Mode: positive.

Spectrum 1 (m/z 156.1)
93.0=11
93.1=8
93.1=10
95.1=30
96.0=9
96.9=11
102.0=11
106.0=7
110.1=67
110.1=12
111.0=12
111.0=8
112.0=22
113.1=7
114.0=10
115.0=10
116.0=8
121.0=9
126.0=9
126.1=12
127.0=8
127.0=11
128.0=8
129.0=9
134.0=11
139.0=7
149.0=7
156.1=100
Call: Tentative composition C6H10N3O2+. Observed at 16 s.

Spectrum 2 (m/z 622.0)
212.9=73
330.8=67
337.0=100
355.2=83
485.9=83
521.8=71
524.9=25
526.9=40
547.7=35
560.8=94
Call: Likely inorganic or metal-containing ion. Observed at 101 s.

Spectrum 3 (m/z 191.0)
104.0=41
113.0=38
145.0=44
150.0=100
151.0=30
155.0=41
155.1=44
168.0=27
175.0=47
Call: Likely inorganic or metal-containing ion. Observed at 115 s.

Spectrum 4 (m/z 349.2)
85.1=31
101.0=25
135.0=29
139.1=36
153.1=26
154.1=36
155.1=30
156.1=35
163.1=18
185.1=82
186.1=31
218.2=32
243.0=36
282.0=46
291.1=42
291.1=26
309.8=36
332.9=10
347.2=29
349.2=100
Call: Tentative composition C14H30NaO8+. This ion alone may not settle the call. Observed at 132 s.

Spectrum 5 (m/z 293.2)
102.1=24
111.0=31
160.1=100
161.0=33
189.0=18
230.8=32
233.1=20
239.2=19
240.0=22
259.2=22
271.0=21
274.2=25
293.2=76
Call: [M+H]+ of C14H32N2O4; a weak lead is Edetol, CC(O)CN(CCN(CC(C)O)CC(C)O)CC(C)O or something close to it. Observed at 135 s.

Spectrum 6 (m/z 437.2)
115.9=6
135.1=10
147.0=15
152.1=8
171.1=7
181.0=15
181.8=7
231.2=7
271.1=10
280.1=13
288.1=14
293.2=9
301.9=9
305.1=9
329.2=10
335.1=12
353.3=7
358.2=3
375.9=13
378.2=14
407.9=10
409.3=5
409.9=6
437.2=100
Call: Tentative composition C18H38NaO10+. This ion alone may not settle the call. Observed at 155 s.

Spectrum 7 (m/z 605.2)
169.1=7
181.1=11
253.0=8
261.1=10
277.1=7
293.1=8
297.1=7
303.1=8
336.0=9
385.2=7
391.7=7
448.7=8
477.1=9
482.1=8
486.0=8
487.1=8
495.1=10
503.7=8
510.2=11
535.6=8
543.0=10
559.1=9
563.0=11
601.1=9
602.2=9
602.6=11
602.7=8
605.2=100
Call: Tentative composition C28H38NaO13+. This ion alone may not settle the call. Observed at 166 s.

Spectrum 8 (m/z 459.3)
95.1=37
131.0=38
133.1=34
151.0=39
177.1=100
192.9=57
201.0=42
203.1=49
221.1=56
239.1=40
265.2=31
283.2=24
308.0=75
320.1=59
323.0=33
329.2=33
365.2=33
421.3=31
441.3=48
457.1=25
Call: Tentative composition C20H43O11+. This scan alone may not settle the call. Observed at 166 s.

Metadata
Source: Homo sapiens
Instrument: maXis
Extract: ethanol-water (1:1)
Method: electrospray ionization (positive), C18 reverse phase, maXis Impact
Clinical group: healthy
Material: skin swab
Title: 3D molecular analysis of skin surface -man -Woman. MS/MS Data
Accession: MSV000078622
